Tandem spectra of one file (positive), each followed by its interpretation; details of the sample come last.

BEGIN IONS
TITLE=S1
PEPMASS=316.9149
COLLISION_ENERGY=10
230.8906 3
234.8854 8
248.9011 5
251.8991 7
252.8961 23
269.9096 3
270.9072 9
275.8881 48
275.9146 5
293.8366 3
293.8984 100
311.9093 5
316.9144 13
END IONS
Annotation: Likely inorganic or metal-containing ion.

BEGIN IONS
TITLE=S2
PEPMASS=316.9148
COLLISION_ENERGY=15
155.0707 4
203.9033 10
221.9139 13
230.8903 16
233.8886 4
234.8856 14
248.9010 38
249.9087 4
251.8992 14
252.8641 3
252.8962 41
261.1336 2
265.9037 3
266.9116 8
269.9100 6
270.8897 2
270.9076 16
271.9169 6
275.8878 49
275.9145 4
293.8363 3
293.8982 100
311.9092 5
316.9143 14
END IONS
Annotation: Likely inorganic or metal-containing ion.

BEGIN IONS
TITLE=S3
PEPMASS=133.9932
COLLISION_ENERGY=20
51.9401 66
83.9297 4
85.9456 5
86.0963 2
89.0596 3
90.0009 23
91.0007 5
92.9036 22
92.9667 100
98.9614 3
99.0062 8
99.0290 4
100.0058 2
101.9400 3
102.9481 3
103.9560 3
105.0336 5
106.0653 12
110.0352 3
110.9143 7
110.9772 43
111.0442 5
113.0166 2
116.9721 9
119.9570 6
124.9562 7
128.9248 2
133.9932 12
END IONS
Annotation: Likely inorganic or metal-containing ion.

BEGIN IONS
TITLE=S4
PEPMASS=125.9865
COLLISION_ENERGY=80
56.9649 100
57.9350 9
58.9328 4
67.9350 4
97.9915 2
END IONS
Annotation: Likely inorganic or metal-containing ion.

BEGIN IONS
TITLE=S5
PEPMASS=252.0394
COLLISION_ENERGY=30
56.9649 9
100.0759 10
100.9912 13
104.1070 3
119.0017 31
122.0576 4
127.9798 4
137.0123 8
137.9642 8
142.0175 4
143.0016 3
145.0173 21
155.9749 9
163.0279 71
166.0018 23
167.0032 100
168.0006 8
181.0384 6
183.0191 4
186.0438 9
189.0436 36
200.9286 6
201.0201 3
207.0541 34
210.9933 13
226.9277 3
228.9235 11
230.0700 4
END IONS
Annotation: Likely inorganic or metal-containing ion. A better scan would help confirm this.

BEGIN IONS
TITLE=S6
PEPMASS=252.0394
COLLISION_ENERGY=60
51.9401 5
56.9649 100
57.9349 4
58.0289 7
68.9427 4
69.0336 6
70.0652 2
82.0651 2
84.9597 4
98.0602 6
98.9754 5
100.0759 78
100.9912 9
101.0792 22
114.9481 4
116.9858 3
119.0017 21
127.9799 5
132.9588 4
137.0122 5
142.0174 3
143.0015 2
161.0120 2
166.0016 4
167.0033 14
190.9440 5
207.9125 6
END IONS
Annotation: Likely inorganic or metal-containing ion. A better scan would help confirm this.

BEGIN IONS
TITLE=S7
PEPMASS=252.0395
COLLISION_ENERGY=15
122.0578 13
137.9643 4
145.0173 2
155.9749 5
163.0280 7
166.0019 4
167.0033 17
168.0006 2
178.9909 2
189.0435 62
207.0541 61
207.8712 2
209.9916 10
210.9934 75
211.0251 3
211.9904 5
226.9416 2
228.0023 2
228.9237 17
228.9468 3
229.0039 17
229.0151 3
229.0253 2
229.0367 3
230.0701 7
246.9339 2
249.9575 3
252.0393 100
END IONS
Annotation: Likely inorganic or metal-containing ion. A better scan would help confirm this.

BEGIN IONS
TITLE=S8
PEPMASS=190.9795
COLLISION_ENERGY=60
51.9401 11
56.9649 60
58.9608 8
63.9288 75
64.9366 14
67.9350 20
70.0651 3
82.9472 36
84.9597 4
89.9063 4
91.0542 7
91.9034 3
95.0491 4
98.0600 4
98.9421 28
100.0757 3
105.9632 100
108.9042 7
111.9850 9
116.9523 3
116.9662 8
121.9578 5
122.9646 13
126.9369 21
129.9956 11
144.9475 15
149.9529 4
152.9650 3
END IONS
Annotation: Likely inorganic or metal-containing ion.

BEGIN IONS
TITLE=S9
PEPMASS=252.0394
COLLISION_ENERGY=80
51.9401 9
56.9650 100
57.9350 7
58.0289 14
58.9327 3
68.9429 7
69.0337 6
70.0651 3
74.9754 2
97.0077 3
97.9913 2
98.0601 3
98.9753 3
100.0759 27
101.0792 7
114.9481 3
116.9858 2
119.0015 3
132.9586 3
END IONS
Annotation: Likely inorganic or metal-containing ion.

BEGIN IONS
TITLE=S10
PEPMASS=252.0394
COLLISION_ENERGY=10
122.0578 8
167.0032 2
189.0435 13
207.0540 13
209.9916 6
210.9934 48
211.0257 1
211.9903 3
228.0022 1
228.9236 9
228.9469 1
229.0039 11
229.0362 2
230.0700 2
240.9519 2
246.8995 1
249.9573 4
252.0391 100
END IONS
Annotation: Likely inorganic or metal-containing ion. A better scan would help confirm this.

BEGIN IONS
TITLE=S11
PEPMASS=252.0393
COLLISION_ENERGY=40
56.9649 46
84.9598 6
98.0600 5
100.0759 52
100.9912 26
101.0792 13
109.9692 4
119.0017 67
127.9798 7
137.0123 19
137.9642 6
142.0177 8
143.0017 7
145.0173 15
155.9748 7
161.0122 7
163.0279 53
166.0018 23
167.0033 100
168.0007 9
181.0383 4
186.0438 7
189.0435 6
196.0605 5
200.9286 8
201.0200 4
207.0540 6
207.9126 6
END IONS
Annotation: Likely inorganic or metal-containing ion. A better scan would help confirm this.

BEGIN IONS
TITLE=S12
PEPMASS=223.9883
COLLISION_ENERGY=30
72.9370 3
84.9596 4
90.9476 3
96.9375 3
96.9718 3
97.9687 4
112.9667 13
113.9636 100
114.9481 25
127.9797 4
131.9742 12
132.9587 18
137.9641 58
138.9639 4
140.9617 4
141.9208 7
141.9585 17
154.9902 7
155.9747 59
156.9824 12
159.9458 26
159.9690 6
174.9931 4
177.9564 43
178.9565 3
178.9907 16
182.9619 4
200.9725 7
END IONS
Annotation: Likely inorganic or metal-containing ion.

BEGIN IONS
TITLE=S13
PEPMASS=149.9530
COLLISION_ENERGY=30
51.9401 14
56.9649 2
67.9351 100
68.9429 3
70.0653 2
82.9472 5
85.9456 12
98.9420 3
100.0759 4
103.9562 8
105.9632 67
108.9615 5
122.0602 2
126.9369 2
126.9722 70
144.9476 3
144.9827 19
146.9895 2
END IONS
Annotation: Likely inorganic or metal-containing ion.

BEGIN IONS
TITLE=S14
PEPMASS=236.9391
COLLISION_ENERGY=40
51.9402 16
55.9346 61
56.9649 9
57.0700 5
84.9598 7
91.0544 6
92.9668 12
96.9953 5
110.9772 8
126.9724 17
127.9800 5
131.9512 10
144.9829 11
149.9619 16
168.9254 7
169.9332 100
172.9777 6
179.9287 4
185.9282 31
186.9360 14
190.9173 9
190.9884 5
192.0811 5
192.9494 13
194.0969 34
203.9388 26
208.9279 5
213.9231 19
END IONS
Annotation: Likely inorganic or metal-containing ion. A better scan would help confirm this.

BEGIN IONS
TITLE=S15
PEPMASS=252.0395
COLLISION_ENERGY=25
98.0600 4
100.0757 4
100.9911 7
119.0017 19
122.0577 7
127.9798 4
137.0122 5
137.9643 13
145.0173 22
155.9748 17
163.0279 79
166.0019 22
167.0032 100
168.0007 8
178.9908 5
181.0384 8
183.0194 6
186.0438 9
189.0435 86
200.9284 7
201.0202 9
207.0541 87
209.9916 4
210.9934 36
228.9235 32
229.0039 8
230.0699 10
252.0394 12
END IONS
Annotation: Likely inorganic or metal-containing ion. A better scan would help confirm this.

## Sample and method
Source given for the study: Homo sapiens
Title: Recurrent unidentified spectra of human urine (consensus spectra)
